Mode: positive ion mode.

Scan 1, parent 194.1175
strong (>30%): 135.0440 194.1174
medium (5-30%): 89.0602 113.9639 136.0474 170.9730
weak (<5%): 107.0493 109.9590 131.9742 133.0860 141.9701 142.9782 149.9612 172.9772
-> Losses from the precursor: C3H9N to 135.0440. Ion formula probably C11H16NO2+. This scan alone may not settle the call. (p = 0.83). Retention 8.1 min.
Structure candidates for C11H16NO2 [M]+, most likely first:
(4-carboxyphenyl)methyl-trimethylazanium, C[N+](C)(C)Cc1ccc(C(=O)O)cc1 0.17
none of these 0.83

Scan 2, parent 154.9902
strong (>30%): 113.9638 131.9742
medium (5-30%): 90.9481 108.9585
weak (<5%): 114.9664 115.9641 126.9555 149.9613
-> Likely inorganic or metal-containing ion. (p = 0.80). Retention 8.0 min.

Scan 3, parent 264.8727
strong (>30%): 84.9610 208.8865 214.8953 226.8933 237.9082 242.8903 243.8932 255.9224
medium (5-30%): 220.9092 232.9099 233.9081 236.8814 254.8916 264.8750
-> Likely inorganic or metal-containing ion. (p = 0.80). Retention 8.0 min.

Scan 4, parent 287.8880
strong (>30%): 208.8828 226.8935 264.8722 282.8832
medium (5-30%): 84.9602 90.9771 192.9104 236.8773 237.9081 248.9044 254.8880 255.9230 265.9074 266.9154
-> Likely inorganic or metal-containing ion. (p = 0.80). Retention 8.1 min.

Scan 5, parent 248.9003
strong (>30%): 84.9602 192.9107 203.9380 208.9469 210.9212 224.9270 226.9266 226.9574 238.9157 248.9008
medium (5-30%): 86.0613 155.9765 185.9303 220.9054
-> Likely inorganic or metal-containing ion. (p = 0.80). Retention 8.1 min.

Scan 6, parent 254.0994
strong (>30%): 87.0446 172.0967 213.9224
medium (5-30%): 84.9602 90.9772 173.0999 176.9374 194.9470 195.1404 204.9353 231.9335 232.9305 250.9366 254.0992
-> Tentatively 2-[acetyl(2-acetyloxyethyl)amino]ethyl acetate, CC(=O)OCCN(CCOC(C)=O)C(C)=O (C10H17NO5, [M+Na]+). Much of the strong signal is not assigned to this ion. Retention 8.0 min.

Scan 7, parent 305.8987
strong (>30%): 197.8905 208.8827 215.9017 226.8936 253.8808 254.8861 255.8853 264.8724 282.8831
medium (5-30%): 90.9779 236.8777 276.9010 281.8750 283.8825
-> Likely inorganic or metal-containing ion. (p = 0.80). Retention 8.0 min.

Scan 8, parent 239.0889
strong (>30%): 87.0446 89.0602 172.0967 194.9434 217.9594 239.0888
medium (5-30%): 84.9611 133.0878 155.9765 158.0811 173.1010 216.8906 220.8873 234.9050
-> Small ions: 172.0967 C8H14NO3+, 89.0602 C4H9O2+, 87.0446 C4H7O2+. Commonly read as 89.0602 (polyethylene glycol unit), though other structures fit. Formula: undetermined. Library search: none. Retention 8.1 min.

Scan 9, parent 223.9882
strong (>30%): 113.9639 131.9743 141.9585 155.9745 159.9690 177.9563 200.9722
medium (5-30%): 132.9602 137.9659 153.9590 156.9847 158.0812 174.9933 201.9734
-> Likely inorganic or metal-containing ion. (p = 0.80). Retention 8.0 min.

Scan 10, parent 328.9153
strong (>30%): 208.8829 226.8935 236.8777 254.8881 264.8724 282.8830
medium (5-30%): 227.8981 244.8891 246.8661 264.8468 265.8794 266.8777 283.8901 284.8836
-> Likely inorganic or metal-containing ion. (p = 0.80). Retention 8.0 min.

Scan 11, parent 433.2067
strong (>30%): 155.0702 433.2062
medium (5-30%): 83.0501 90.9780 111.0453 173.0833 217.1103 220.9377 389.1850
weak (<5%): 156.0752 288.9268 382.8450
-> Ion formula probably C20H33O10+. Another ion of the same compound would help confirm this. (p = 0.74). Retention 8.0 min.

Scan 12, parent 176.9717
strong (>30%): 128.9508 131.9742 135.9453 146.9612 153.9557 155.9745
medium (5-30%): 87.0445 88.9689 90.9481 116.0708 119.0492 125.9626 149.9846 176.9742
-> Likely inorganic or metal-containing ion. (p = 0.80). Retention 8.0 min.

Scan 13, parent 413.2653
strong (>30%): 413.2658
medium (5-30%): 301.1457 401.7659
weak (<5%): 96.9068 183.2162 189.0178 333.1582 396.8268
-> Tentatively Dioctyl Phthalate, CCCCCCCCOC(=O)c1ccccc1C(=O)OCCCCCCCC or a related isomer (C24H38O4, [M+Na]+). Retention 8.1 min.

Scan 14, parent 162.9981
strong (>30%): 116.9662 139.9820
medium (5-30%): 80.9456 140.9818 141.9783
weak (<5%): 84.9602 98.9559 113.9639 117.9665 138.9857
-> Likely inorganic or metal-containing ion. (p = 0.80). Retention 8.0 min.

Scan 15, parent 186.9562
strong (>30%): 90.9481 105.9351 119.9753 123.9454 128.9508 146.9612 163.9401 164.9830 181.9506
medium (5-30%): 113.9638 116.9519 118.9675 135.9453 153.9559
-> Likely inorganic or metal-containing ion. (p = 0.80). Retention 8.1 min.

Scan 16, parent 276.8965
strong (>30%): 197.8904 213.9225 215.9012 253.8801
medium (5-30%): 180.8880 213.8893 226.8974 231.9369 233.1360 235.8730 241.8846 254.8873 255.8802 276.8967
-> Likely inorganic or metal-containing ion. (p = 0.80). Retention 8.1 min.

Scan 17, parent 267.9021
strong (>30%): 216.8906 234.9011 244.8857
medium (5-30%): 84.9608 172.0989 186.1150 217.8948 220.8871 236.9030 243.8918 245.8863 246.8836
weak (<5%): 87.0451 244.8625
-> Likely inorganic or metal-containing ion. (p = 0.80). Retention 8.1 min.

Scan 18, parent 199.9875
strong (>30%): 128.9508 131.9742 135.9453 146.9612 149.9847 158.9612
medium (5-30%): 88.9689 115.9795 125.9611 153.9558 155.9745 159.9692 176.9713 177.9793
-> Likely inorganic or metal-containing ion. (p = 0.80). Retention 8.0 min.

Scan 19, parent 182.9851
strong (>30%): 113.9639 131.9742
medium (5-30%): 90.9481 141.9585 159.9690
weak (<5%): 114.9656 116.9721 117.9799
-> Likely inorganic or metal-containing ion. (p = 0.80). Retention 8.0 min.

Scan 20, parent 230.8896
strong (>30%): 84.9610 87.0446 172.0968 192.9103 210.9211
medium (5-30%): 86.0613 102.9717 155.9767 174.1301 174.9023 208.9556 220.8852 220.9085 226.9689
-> Likely inorganic or metal-containing ion. (p = 0.80). Retention 8.0 min.

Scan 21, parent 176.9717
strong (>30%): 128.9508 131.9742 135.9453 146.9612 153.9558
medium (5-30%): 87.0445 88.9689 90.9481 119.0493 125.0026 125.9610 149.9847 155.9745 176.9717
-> Likely inorganic or metal-containing ion. (p = 0.80). Retention 8.1 min.

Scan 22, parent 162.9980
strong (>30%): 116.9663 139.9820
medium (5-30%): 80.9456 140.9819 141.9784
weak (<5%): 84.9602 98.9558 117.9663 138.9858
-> Likely inorganic or metal-containing ion. (p = 0.80). Retention 8.1 min.

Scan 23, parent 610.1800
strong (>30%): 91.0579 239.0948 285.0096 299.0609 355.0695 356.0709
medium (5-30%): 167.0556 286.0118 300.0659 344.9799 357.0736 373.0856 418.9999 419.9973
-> Likely siloxane background ion. (p = 0.95). Retention 8.1 min.

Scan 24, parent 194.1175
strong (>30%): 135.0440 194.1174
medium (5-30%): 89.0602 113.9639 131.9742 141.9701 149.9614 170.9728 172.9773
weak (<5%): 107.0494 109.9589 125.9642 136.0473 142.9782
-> Losses from the precursor: C3H9N to 135.0440. Ion formula probably C11H16NO2+. Retention 8.0 min.

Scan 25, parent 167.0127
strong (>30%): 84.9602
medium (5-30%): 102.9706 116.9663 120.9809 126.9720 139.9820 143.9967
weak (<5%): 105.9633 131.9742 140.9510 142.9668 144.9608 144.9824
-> Likely inorganic or metal-containing ion. (p = 0.80). Retention 8.1 min.

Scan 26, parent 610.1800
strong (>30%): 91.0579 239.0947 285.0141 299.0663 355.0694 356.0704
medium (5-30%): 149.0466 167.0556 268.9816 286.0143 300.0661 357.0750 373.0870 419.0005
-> Likely siloxane background ion. (p = 0.95). Retention 8.0 min.

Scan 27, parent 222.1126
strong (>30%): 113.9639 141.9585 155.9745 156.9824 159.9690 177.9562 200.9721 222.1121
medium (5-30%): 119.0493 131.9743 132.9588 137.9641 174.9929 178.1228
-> Losses from the precursor: CO2 to 178.1228. Ion formula probably C12H16NO3+. The call may need more than this one scan. Much of the strong signal is not assigned to this ion. Retention 8.1 min.

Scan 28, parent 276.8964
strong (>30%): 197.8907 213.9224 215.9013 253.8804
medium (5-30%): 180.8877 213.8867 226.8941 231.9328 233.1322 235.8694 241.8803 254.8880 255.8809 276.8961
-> Likely inorganic or metal-containing ion. (p = 0.80). Retention 8.0 min.

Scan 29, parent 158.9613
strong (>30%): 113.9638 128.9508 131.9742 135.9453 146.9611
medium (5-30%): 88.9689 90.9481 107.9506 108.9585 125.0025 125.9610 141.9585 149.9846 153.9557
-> Likely inorganic or metal-containing ion. (p = 0.80). Retention 8.0 min.

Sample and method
Acquired on: Q-Exactive
Preparation in this study: Methanol extracts of Rothia isolates analysed by non-targeted LC-MS/MS on a Q-Exactive.
Run type: medium control
Extract: methanol
Title: Rothia Isolates
